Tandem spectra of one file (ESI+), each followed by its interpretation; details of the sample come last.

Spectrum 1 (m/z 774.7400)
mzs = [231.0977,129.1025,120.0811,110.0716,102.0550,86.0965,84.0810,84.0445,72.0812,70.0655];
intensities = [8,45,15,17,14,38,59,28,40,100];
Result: Low-mass fragments fit 129.1025 C6H13N2O+, 120.0811 C8H10N+, 110.0716 C5H8N3+, 86.0965 C5H12N+, 84.0810 C5H10N+, 84.0445 C4H6NO+, 72.0812 C4H10N+, 70.0655 C4H8N+. Often a marker: 120.0811 (phenylalanine immonium), 110.0716 (histidine immonium), 86.0965 (leucine or isoleucine immonium); isomers are possible. tR 204 s.

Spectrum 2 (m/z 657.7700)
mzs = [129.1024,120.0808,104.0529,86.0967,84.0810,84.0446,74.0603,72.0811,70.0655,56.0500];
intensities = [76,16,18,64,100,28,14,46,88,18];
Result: Low-mass fragments fit 129.1024 C6H13N2O+, 120.0808 C8H10N+, 86.0967 C5H12N+, 84.0810 C5H10N+, 84.0446 C4H6NO+, 72.0811 C4H10N+, 70.0655 C4H8N+, 56.0500 C3H6N+. Often a marker: 120.0808 (phenylalanine immonium), 86.0967 (leucine or isoleucine immonium), 84.0810 (lysine or pipecolate immonium); isomers are possible. tR 225 s.

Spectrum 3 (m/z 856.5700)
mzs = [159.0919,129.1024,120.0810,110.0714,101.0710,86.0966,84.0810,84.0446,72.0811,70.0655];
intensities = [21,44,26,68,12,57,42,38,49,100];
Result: Low-mass fragments fit 129.1024 C6H13N2O+, 120.0810 C8H10N+, 110.0714 C5H8N3+, 86.0966 C5H12N+, 84.0810 C5H10N+, 84.0446 C4H6NO+, 72.0811 C4H10N+, 70.0655 C4H8N+. Often a marker: 120.0810 (phenylalanine immonium), 110.0714 (histidine immonium), 86.0966 (leucine or isoleucine immonium); isomers are possible. tR 244 s.

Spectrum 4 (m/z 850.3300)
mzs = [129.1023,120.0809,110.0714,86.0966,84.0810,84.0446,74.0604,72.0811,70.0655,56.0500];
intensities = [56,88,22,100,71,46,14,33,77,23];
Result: Low-mass fragments fit 129.1023 C6H13N2O+, 120.0809 C8H10N+, 86.0966 C5H12N+, 84.0810 C5H10N+, 84.0446 C4H6NO+, 72.0811 C4H10N+, 70.0655 C4H8N+, 56.0500 C3H6N+. Often a marker: 120.0809 (phenylalanine immonium), 86.0966 (leucine or isoleucine immonium), 84.0810 (lysine or pipecolate immonium); isomers are possible. tR 248 s.

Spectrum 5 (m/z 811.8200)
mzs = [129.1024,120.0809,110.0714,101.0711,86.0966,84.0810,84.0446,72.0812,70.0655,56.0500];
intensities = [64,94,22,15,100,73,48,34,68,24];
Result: Low-mass fragments fit 129.1024 C6H13N2O+, 120.0809 C8H10N+, 86.0966 C5H12N+, 84.0810 C5H10N+, 84.0446 C4H6NO+, 72.0812 C4H10N+, 70.0655 C4H8N+, 56.0500 C3H6N+. Often a marker: 120.0809 (phenylalanine immonium), 86.0966 (leucine or isoleucine immonium), 84.0810 (lysine or pipecolate immonium); isomers are possible. tR 250 s.

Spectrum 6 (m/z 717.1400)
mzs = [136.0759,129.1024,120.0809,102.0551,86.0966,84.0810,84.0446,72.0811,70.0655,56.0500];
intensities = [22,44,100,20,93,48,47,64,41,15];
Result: Low-mass fragments fit 136.0759 C8H10NO+, 129.1024 C6H13N2O+, 120.0809 C8H10N+, 86.0966 C5H12N+, 84.0810 C5H10N+, 84.0446 C4H6NO+, 72.0811 C4H10N+, 70.0655 C4H8N+. Often a marker: 136.0759 (tyrosine immonium), 120.0809 (phenylalanine immonium), 86.0966 (leucine or isoleucine immonium); isomers are possible. tR 254 s.

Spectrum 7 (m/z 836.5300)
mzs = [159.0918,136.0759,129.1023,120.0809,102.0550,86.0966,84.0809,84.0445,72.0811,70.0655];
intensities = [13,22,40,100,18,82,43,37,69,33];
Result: Low-mass fragments fit 136.0759 C8H10NO+, 129.1023 C6H13N2O+, 120.0809 C8H10N+, 86.0966 C5H12N+, 84.0809 C5H10N+, 84.0445 C4H6NO+, 72.0811 C4H10N+, 70.0655 C4H8N+. Often a marker: 136.0759 (tyrosine immonium), 120.0809 (phenylalanine immonium), 86.0966 (leucine or isoleucine immonium); isomers are possible. tR 258 s.

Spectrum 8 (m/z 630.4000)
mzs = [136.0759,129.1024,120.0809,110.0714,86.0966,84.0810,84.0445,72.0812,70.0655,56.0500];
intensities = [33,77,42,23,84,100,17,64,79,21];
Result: Low-mass fragments fit 136.0759 C8H10NO+, 129.1024 C6H13N2O+, 120.0809 C8H10N+, 110.0714 C5H8N3+, 86.0966 C5H12N+, 84.0810 C5H10N+, 72.0812 C4H10N+, 70.0655 C4H8N+. Often a marker: 136.0759 (tyrosine immonium), 120.0809 (phenylalanine immonium), 110.0714 (histidine immonium); isomers are possible. tR 259 s.

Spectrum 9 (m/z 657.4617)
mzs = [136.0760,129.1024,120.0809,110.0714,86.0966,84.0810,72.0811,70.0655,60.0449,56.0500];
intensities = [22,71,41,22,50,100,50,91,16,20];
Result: Low-mass fragments fit 136.0760 C8H10NO+, 129.1024 C6H13N2O+, 120.0809 C8H10N+, 110.0714 C5H8N3+, 86.0966 C5H12N+, 84.0810 C5H10N+, 72.0811 C4H10N+, 70.0655 C4H8N+. Often a marker: 136.0760 (tyrosine immonium), 120.0809 (phenylalanine immonium), 110.0714 (histidine immonium); isomers are possible. tR 261 s.

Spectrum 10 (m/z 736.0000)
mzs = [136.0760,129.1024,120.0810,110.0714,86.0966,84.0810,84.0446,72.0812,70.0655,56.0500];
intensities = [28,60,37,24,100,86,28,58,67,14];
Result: Low-mass fragments fit 136.0760 C8H10NO+, 129.1024 C6H13N2O+, 120.0810 C8H10N+, 86.0966 C5H12N+, 84.0810 C5H10N+, 84.0446 C4H6NO+, 72.0812 C4H10N+, 70.0655 C4H8N+. Often a marker: 136.0760 (tyrosine immonium), 120.0810 (phenylalanine immonium), 86.0966 (leucine or isoleucine immonium); isomers are possible. tR 262 s.

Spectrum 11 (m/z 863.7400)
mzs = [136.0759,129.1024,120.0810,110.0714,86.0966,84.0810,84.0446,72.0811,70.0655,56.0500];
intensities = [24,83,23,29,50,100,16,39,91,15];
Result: Low-mass fragments fit 136.0759 C8H10NO+, 129.1024 C6H13N2O+, 120.0810 C8H10N+, 110.0714 C5H8N3+, 86.0966 C5H12N+, 84.0810 C5H10N+, 72.0811 C4H10N+, 70.0655 C4H8N+. Often a marker: 136.0759 (tyrosine immonium), 120.0810 (phenylalanine immonium), 110.0714 (histidine immonium); isomers are possible. tR 263 s.

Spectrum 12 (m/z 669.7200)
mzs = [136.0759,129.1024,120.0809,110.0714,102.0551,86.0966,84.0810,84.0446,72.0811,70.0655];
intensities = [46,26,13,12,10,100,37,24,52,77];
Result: Low-mass fragments fit 136.0759 C8H10NO+, 129.1024 C6H13N2O+, 120.0809 C8H10N+, 86.0966 C5H12N+, 84.0810 C5H10N+, 84.0446 C4H6NO+, 72.0811 C4H10N+, 70.0655 C4H8N+. Often a marker: 136.0759 (tyrosine immonium), 86.0966 (leucine or isoleucine immonium), 84.0810 (lysine or pipecolate immonium); isomers are possible. tR 268 s.

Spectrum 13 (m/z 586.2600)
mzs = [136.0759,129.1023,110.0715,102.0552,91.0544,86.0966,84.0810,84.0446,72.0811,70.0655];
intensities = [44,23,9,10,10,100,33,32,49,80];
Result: Low-mass fragments fit 136.0759 C8H10NO+, 129.1023 C6H13N2O+, 91.0544 C7H7+, 86.0966 C5H12N+, 84.0810 C5H10N+, 84.0446 C4H6NO+, 72.0811 C4H10N+, 70.0655 C4H8N+. Often a marker: 136.0759 (tyrosine immonium), 86.0966 (leucine or isoleucine immonium), 84.0810 (lysine or pipecolate immonium); isomers are possible. tR 269 s.

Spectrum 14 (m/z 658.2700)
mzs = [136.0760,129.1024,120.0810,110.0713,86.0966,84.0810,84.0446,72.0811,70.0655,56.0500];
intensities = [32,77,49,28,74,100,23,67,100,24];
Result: Low-mass fragments fit 136.0760 C8H10NO+, 129.1024 C6H13N2O+, 120.0810 C8H10N+, 110.0713 C5H8N3+, 86.0966 C5H12N+, 84.0810 C5H10N+, 72.0811 C4H10N+, 70.0655 C4H8N+. Often a marker: 136.0760 (tyrosine immonium), 120.0810 (phenylalanine immonium), 110.0713 (histidine immonium); isomers are possible. Ranked ion formulas (unconfirmed): C35H40N5O6S+, score 0.11. tR 270 s.

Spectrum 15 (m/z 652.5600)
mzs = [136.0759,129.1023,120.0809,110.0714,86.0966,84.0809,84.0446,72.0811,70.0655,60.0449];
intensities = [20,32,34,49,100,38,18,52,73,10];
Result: Low-mass fragments fit 136.0759 C8H10NO+, 129.1023 C6H13N2O+, 120.0809 C8H10N+, 110.0714 C5H8N3+, 86.0966 C5H12N+, 84.0809 C5H10N+, 72.0811 C4H10N+, 70.0655 C4H8N+. Often a marker: 136.0759 (tyrosine immonium), 120.0809 (phenylalanine immonium), 110.0714 (histidine immonium); isomers are possible. tR 271 s.

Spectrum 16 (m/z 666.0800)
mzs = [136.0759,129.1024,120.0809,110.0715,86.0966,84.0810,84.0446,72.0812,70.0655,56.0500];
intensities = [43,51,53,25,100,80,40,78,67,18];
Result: Low-mass fragments fit 136.0759 C8H10NO+, 129.1024 C6H13N2O+, 120.0809 C8H10N+, 86.0966 C5H12N+, 84.0810 C5H10N+, 84.0446 C4H6NO+, 72.0812 C4H10N+, 70.0655 C4H8N+. Often a marker: 136.0759 (tyrosine immonium), 120.0809 (phenylalanine immonium), 86.0966 (leucine or isoleucine immonium); isomers are possible. tR 273 s.

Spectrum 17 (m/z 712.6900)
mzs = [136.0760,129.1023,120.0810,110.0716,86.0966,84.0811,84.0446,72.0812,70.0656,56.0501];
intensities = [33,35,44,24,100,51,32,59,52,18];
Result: Low-mass fragments fit 136.0760 C8H10NO+, 129.1023 C6H13N2O+, 120.0810 C8H10N+, 86.0966 C5H12N+, 84.0811 C5H10N+, 84.0446 C4H6NO+, 72.0812 C4H10N+, 70.0656 C4H8N+. Often a marker: 136.0760 (tyrosine immonium), 120.0810 (phenylalanine immonium), 86.0966 (leucine or isoleucine immonium); isomers are possible. tR 287 s.

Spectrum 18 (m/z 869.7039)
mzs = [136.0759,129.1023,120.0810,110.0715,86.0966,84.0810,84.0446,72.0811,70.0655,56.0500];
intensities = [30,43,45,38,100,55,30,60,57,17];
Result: Low-mass fragments fit 129.1023 C6H13N2O+, 120.0810 C8H10N+, 110.0715 C5H8N3+, 86.0966 C5H12N+, 84.0810 C5H10N+, 84.0446 C4H6NO+, 72.0811 C4H10N+, 70.0655 C4H8N+. Often a marker: 120.0810 (phenylalanine immonium), 110.0715 (histidine immonium), 86.0966 (leucine or isoleucine immonium); isomers are possible. tR 288 s.

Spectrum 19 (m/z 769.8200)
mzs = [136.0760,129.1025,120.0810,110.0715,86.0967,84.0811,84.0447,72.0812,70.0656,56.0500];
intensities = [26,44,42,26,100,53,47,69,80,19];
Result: Low-mass fragments fit 129.1025 C6H13N2O+, 120.0810 C8H10N+, 110.0715 C5H8N3+, 86.0967 C5H12N+, 84.0811 C5H10N+, 84.0447 C4H6NO+, 72.0812 C4H10N+, 70.0656 C4H8N+. Often a marker: 120.0810 (phenylalanine immonium), 110.0715 (histidine immonium), 86.0967 (leucine or isoleucine immonium); isomers are possible. tR 298 s.

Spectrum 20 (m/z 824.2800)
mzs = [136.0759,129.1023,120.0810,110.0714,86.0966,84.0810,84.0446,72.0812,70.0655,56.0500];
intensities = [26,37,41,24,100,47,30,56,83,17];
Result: Low-mass fragments fit 136.0759 C8H10NO+, 129.1023 C6H13N2O+, 120.0810 C8H10N+, 86.0966 C5H12N+, 84.0810 C5H10N+, 84.0446 C4H6NO+, 72.0812 C4H10N+, 70.0655 C4H8N+. Often a marker: 136.0759 (tyrosine immonium), 120.0810 (phenylalanine immonium), 86.0966 (leucine or isoleucine immonium); isomers are possible. tR 308 s.

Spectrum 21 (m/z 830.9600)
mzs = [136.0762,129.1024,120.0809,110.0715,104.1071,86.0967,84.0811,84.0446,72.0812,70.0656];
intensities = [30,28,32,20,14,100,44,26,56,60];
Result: Low-mass fragments fit 136.0762 C8H10NO+, 129.1024 C6H13N2O+, 120.0809 C8H10N+, 86.0967 C5H12N+, 84.0811 C5H10N+, 84.0446 C4H6NO+, 72.0812 C4H10N+, 70.0656 C4H8N+. Often a marker: 136.0762 (tyrosine immonium), 120.0809 (phenylalanine immonium), 86.0967 (leucine or isoleucine immonium); isomers are possible. tR 350 s.

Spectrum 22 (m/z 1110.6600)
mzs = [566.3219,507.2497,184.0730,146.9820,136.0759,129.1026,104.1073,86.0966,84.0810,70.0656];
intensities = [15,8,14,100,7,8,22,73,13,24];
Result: Ion formula probably C56H100N2NaO14P2+. The selected precursor is its M+1 isotope peak. tR 355 s.

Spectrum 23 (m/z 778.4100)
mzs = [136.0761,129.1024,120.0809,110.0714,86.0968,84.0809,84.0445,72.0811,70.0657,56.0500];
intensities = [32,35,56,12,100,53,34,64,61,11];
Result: Low-mass fragments fit 136.0761 C8H10NO+, 129.1024 C6H13N2O+, 120.0809 C8H10N+, 86.0968 C5H12N+, 84.0809 C5H10N+, 84.0445 C4H6NO+, 72.0811 C4H10N+, 70.0657 C4H8N+. Often a marker: 136.0761 (tyrosine immonium), 120.0809 (phenylalanine immonium), 84.0809 (lysine or pipecolate immonium); isomers are possible. tR 355 s.

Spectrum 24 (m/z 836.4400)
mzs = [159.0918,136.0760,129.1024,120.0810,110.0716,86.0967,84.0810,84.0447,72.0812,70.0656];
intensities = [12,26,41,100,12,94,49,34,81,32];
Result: Low-mass fragments fit 136.0760 C8H10NO+, 129.1024 C6H13N2O+, 120.0810 C8H10N+, 86.0967 C5H12N+, 84.0810 C5H10N+, 84.0447 C4H6NO+, 72.0812 C4H10N+, 70.0656 C4H8N+. Often a marker: 136.0760 (tyrosine immonium), 120.0810 (phenylalanine immonium), 86.0967 (leucine or isoleucine immonium); isomers are possible. tR 402 s.

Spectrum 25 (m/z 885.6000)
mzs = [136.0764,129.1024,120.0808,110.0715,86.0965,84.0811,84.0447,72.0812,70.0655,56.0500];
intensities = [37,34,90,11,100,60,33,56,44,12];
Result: Low-mass fragments fit 136.0764 C8H10NO+, 129.1024 C6H13N2O+, 120.0808 C8H10N+, 86.0965 C5H12N+, 84.0811 C5H10N+, 84.0447 C4H6NO+, 72.0812 C4H10N+, 70.0655 C4H8N+. Often a marker: 136.0764 (tyrosine immonium), 120.0808 (phenylalanine immonium), 86.0965 (leucine or isoleucine immonium); isomers are possible. tR 406 s.

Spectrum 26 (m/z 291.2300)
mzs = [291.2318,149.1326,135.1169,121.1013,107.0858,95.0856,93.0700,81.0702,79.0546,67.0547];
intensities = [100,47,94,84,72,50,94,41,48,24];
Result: Low-mass fragments fit 149.1326 C11H17+, 135.1169 C10H15+, 121.1013 C9H13+, 95.0856 C7H11+, 93.0700 C7H9+, 81.0702 C6H9+, 79.0546 C6H7+, 67.0547 C5H7+. tR 410 s.

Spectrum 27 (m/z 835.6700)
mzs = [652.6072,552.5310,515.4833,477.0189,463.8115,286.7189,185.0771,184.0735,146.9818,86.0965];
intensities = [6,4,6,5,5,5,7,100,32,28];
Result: Ion formula probably C47H93N2NaO6P+. tR 491 s.

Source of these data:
Sample origin: Mus musculus
MS platform: Q Exactive
Extract: methanol-water (1:1)
Material: jejunum
Method: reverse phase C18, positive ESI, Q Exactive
Title: ABX 3D Mouse Plates 1-16
